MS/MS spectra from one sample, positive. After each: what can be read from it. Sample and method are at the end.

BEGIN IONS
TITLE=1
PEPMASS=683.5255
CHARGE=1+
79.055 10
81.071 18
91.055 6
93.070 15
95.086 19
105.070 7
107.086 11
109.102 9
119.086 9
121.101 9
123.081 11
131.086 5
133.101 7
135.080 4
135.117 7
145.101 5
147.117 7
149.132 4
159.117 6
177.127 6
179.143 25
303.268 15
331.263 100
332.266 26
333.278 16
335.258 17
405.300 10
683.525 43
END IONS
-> Tentative formulas, best first: C43H71O6+ (score 0.78, explains 93%). Top candidate: [M+H]+ of C43H70O6. Under C43H71O6+: main product ions: 405.300 C25H41O4+, 335.258 C21H35O3+, 333.278 C22H37O2+, 331.263 C22H35O2+, 303.268 C21H35O+, 179.143 C12H19O+, 177.127 C12H17O+, 159.117 C12H15+, 149.132 C11H17+, 147.117 C11H15+, 145.101 C11H13+, 135.117 C10H15+, 135.080 C9H11O+, 133.101 C10H13+, 131.086 C10H11+, 123.081 C8H11O+, 121.101 C9H13+, 119.086 C9H11+, 109.102 C8H13+, 107.086 C8H11+, 105.070 C8H9+, 95.086 C7H11+, 93.070 C7H9+, 91.055 C7H7+, 81.071 C6H9+, 79.055 C6H7+. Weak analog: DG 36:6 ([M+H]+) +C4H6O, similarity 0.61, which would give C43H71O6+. Retention 386 s.

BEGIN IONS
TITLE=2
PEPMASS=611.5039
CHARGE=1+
81.071 12 C6H9+
83.087 7
93.071 10
95.086 15 C7H11+
99.082 5 C6H11O+
107.087 9
109.102 13 C8H13+
119.087 9
121.103 11
123.118 8
133.103 10
145.103 9
147.118 6
149.098 7
151.078 9
165.091 54 C10H13O2+
166.096 6
171.118 6
181.124 4
189.130 7
195.103 6
202.101 4
203.110 22
217.122 100 C14H17O2+
218.125 15
333.211 11
335.225 9
519.358 8
END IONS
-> Tentative composition C40H67O4+. Confidence 0.84. Retention 387 s.

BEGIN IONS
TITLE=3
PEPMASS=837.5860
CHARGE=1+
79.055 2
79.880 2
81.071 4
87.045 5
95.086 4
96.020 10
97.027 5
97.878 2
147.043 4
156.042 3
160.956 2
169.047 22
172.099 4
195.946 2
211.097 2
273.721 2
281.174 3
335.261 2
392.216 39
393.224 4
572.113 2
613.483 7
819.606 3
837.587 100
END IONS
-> Tentative composition C46H86KO10+. Another ion of the same compound would help confirm this. Retention 388 s.

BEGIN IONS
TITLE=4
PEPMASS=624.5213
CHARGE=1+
81.071 38 C6H9+
83.086 17 C6H11+
85.102 17 C6H13+
91.056 15
93.070 25 C7H9+
95.086 45 C7H11+
105.070 28 C8H9+
107.086 20 C8H11+
109.102 23 C8H13+
119.086 34 C9H11+
121.101 20 C9H13+
131.086 14 C10H11+
133.101 41 C10H13+
135.119 22
137.060 14 C8H9O2+
145.101 20 C11H13+
147.117 39 C11H15+
149.135 14
159.117 21 C12H15+
161.132 28 C12H17+
171.117 14 C13H15+
185.135 13
241.195 30 C18H25+
259.206 80 C18H27O+
260.214 19 C18H28O+•
313.273 100 C19H37O3+
314.277 20
333.242 43 C21H33O3+
END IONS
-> Tentative composition C37H70NO6+. Retention 389 s.

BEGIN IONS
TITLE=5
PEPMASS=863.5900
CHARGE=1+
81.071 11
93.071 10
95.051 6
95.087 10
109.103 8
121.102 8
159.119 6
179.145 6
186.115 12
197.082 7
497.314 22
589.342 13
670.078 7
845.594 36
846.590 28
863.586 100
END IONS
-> Fragments with one fitting formula: 121.102 C9H13+, 93.071 C7H9+. Retention 392 s.

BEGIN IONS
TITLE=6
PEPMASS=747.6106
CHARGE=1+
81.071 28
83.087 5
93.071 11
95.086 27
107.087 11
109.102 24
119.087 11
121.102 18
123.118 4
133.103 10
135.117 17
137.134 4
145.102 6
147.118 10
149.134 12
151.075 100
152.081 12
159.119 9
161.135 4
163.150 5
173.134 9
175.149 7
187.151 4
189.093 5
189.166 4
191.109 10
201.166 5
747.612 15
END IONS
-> Fragments with one fitting formula: 145.102 C11H13+, 135.117 C10H15+, 121.102 C9H13+, 109.102 C8H13+, 95.086 C7H11+, 81.071 C6H9+. Retention 397 s.

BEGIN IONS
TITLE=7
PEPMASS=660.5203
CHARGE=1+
81.071 14
83.087 9
85.077 16
95.086 15 C7H11+
97.103 7
107.087 10
109.103 8
111.044 21 C6H7O2+
135.082 8
135.117 11 C10H15+
145.103 9
149.135 8
163.112 13 C11H15O+
177.130 9
181.122 79 C11H17O2+
182.126 12
183.141 14
205.125 7
231.102 25 C14H15O3+
273.185 23 C18H25O2+
283.170 13 C19H23O2+
301.180 100 C19H25O3+
302.183 20
307.306 7
313.274 10 C19H37O3+
319.190 26 C19H27O4+
329.181 9
347.192 11
END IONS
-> Tentative composition C40H70NO6+. Confidence 0.59. Retention 398 s.
Candidates for C40H66O6 [M+NH4]+, with the chance of each: Cc1c(C)c2c(c(C)c1OCC(=O)CC(CCC(=O)C(C)C)C(=O)O)CCC(C)(CCCC(C)CCCC(C)CCCC(C)C)O2 (0.11) | something else (0.89)

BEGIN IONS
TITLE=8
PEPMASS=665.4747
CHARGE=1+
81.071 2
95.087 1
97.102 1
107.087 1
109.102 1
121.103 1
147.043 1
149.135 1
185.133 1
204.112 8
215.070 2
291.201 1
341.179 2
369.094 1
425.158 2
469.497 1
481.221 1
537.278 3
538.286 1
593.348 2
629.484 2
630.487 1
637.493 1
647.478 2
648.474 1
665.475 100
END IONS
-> Fragments with one fitting formula: 107.087 C8H11+, 97.102 C7H13+. Retention 399 s.

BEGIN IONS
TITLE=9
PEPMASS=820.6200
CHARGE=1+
81.071 2 C6H9+
123.118 1 C9H15+
158.119 2 C8H16NO2+
165.092 2
167.115 1
264.931 1
803.597 5 C48H84O7P+
804.605 2 C48H85O7P+•
820.627 100 C48H87NO7P+ (precursor)
END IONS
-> Tentative composition C48H87NO7P+. A better scan would help confirm this. Confidence 0.77. Retention 400 s.

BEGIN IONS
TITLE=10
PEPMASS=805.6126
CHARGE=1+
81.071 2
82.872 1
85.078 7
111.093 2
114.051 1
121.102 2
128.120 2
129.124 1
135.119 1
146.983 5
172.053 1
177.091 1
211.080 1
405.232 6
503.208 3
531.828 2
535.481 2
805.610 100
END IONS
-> Fragments with one fitting formula: 121.102 C9H13+, 111.093 C6H11N2+. Retention 400 s.

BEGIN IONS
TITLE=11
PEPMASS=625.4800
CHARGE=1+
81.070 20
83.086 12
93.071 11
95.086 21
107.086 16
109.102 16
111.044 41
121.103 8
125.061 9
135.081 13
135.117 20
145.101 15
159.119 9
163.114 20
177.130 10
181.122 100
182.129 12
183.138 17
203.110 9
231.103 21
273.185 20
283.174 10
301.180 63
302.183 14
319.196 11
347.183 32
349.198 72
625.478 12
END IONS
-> Fragments with one fitting formula: 145.101 C11H13+, 135.117 C10H15+, 135.081 C9H11O+, 111.044 C6H7O2+, 109.102 C8H13+, 107.086 C8H11+, 95.086 C7H11+, 93.071 C7H9+, 83.086 C6H11+, 81.070 C6H9+. Tentative formulas, best first: C35H65N2O7+ (score 0.21, explains 92%). Retention 400 s.

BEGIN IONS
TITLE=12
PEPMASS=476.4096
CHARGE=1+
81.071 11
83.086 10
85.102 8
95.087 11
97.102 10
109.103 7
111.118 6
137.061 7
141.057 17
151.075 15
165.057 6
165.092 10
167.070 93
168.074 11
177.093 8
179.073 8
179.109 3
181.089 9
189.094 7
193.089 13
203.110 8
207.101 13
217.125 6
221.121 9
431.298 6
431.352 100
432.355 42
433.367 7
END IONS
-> Losses from the precursor: C2H7N to 431.352. Fragments with one fitting formula: 97.102 C7H13+, 83.086 C6H11+. Retention 401 s.

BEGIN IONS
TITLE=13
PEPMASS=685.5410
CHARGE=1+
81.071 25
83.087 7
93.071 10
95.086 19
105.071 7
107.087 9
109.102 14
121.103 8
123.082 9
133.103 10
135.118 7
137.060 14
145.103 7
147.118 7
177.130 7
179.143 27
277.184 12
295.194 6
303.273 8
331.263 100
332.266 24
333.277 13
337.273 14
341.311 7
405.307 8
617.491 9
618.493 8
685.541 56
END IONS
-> Fragments with one fitting formula: 109.102 C8H13+, 95.086 C7H11+, 81.071 C6H9+. Retention 402 s.

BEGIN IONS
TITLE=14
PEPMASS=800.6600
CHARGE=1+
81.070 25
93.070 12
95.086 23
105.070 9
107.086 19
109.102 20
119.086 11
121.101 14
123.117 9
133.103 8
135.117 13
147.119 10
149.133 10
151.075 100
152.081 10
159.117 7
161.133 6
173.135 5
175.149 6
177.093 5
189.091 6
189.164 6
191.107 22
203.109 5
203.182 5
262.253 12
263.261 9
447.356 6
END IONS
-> Fragments with one fitting formula: 161.133 C12H17+, 159.117 C12H15+, 149.133 C11H17+, 135.117 C10H15+, 123.117 C9H15+, 121.101 C9H13+, 119.086 C9H11+, 109.102 C8H13+, 107.086 C8H11+, 105.070 C8H9+, 95.086 C7H11+, 93.070 C7H9+, 81.070 C6H9+. Retention 403 s.

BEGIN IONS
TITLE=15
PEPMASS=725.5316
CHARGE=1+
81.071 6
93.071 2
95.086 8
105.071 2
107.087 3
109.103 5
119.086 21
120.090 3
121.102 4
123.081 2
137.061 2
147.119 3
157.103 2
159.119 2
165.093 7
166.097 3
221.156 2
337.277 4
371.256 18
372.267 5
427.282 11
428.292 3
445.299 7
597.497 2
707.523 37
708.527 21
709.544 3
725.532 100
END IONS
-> Losses from the precursor: H2O to 707.523. Fragments with one fitting formula: 123.081 C8H11O+, 121.102 C9H13+, 119.086 C9H11+, 95.086 C7H11+. Retention 403 s.

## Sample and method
Source: Zea mays
MS platform: Q-Exactive
Health: healthy
Method: Q-Exactive LC-MS/MS
Data set: 3D-Maize I
Tags: Maize, Metabolomics, LC-MS/MS
MassIVE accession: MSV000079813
